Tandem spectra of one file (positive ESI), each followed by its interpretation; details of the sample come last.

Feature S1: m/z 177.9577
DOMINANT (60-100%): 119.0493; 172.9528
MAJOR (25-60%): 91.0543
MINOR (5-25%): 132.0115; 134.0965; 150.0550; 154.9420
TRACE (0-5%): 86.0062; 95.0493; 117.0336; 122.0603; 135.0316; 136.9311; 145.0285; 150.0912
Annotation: No annotation. RT 4.5 min.

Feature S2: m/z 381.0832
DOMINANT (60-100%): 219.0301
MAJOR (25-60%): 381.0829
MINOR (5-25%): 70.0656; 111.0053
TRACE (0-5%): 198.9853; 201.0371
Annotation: Precursor loses C6H10O5 to 219.0301. By mass alone: 70.0656 C4H8N+. RT 4.5 min.

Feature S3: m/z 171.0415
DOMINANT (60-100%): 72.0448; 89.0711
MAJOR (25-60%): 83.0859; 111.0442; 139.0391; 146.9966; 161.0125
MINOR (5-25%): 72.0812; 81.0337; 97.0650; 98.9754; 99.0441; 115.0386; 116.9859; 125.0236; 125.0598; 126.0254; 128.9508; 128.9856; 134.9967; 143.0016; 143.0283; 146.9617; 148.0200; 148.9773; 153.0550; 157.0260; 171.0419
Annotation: Best ion formula, uncertain: C9H8NaO2+. This ion alone may not settle the call. Much of the strong signal is not assigned to this ion. RT 5.2 min.

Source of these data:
Species named by the depositors: Solanum lycopersicum
Instrument: Q Exactive
Method: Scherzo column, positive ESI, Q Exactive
Material: soil
Extract: methanol-water (1:1)
Title: Tomato Endophyte Positive Mode
